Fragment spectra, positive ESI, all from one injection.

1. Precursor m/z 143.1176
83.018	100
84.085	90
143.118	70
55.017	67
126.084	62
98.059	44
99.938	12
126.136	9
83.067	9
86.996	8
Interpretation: Ion formula probably C7H15N2O+. A better scan would help confirm this. Much of the strong signal is not assigned to this ion. tR 298 s. Collision energy 20.

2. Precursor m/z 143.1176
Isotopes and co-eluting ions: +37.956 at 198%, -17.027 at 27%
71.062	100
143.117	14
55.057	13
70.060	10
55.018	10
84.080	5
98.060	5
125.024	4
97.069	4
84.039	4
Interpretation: Ion formula probably C7H15N2O+. A better scan would help confirm this. (p = 0.80). tR 302 s. Collision energy 20.
Annotated peaks: m/z 55.018 C3H3O+ (C4H12N2 lost); m/z 71.062 C3H7N2+ (C4H8O lost); m/z 84.080 C5H10N+ (C2H5NO lost); m/z 98.060 C5H8NO+ (C2H7N lost); m/z 143.117 C7H15N2O+ (precursor)

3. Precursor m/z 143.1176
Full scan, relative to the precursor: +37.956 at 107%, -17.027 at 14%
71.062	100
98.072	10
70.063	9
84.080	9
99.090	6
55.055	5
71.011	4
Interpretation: Ion formula probably C7H15N2O+. A better scan would help confirm this. (p = 0.80). tR 304 s. Collision energy 20.
Annotated peaks: m/z 55.055 C4H7+ (C3H8N2O lost); m/z 71.062 C3H7N2+ (C4H8O lost); m/z 84.080 C5H10N+ (C2H5NO lost); m/z 99.090 C5H11N2+ (C2H4O lost)

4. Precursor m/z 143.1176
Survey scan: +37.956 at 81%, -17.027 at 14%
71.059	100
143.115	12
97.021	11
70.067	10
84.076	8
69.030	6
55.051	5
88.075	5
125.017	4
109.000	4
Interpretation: Ion formula probably C7H15N2O+. A better scan would help confirm this. Much of the strong signal is not assigned to this ion. tR 306 s. Collision energy 20.

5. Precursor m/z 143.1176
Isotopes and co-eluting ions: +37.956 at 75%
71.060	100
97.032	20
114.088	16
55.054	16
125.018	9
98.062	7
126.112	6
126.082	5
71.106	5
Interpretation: Ion formula probably C7H15N2O+. A better scan would help confirm this. (p = 0.80). tR 308 s. Collision energy 20.
Annotated peaks: m/z 55.054 C4H7+ (C3H8N2O lost); m/z 71.060 C3H7N2+ (C4H8O lost)

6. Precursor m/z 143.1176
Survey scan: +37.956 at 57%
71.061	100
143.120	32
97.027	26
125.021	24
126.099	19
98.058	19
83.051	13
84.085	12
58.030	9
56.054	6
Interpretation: Ion formula probably C7H15N2O+. tR 310 s. Collision energy 20.

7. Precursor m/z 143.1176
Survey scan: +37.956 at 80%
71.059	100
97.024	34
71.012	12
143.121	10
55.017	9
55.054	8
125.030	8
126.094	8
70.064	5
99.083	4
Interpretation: Ion formula probably C7H15N2O+. (p = 0.54). tR 312 s. Collision energy 20.
Annotated peaks: m/z 55.017 C3H3O+ (C4H12N2 lost); m/z 55.054 C4H7+ (C3H8N2O lost); m/z 70.064 C4H8N+ (C3H7NO lost); m/z 71.059 C3H7N2+ (C4H8O lost)

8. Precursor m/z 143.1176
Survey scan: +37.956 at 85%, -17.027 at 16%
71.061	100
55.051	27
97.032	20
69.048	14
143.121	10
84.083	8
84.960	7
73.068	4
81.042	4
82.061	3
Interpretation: Ion formula probably C7H15N2O+. (p = 0.59). tR 314 s. Collision energy 20.
Annotated peaks: m/z 71.061 C3H7N2+ (C4H8O lost)

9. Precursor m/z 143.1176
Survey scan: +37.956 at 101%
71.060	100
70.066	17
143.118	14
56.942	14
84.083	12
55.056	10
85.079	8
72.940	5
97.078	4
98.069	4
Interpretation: Ion formula probably C7H15N2O+. (p = 0.78). tR 316 s. Collision energy 20.
Annotated peaks: m/z 55.056 C4H7+ (C3H8N2O lost); m/z 70.066 C4H8N+ (C3H7NO lost); m/z 71.060 C3H7N2+ (C4H8O lost); m/z 143.118 C7H15N2O+ (precursor)

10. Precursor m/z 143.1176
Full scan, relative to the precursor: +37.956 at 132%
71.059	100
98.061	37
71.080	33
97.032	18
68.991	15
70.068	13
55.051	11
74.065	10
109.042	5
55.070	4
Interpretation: Ion formula probably C7H15N2O+. A better scan would help confirm this. (p = 0.76). tR 317 s. Collision energy 20.
Annotated peaks: m/z 71.059 C3H7N2+ (C4H8O lost); m/z 98.061 C5H8NO+ (C2H7N lost)

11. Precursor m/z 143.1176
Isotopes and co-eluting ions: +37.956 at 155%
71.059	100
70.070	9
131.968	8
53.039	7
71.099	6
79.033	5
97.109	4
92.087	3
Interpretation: Ion formula probably C7H15N2O+. A better scan would help confirm this. Much of the strong signal is not assigned to this ion. tR 319 s. Collision energy 20.

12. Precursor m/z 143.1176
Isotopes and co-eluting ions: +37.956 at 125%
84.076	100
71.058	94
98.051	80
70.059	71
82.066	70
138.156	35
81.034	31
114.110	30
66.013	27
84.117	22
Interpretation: Ion formula probably C7H15N2O+. A better scan would help confirm this. Much of the strong signal is not assigned to this ion. tR 325 s. Collision energy 20.

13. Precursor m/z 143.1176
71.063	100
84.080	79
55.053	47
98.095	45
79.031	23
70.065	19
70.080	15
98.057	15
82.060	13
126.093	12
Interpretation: Ion formula probably C7H15N2O+. (p = 0.59). tR 327 s. Collision energy 20.
Annotated peaks: m/z 55.053 C4H7+ (C3H8N2O lost); m/z 70.065 C4H8N+ (C3H7NO lost); m/z 84.080 C5H10N+ (C2H5NO lost); m/z 98.095 C6H12N+ (CH3NO lost)

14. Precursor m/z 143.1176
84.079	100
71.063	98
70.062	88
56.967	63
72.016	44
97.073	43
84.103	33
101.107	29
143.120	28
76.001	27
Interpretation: Ion formula probably C7H15N2O+. Much of the strong signal is not assigned to this ion. tR 331 s. Collision energy 20.

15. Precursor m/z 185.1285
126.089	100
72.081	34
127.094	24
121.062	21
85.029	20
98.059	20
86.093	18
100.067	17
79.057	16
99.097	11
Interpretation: Ion formula probably C9H17N2O2+. Much of the strong signal is not assigned to this ion. tR 1023 s. Collision energy 20.

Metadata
Sample origin: Homo sapiens
Run details: material: urine; method: reversed phase C18 LC-MS/MS, Agilent; chromatography: Reversed phase; Atlantis T3 reverse-phase C18 3.5µm column (2.1 by 150mm; treatment: MS/MS
Study: N-acetylisoputreanine-g-lactam Identification
Repository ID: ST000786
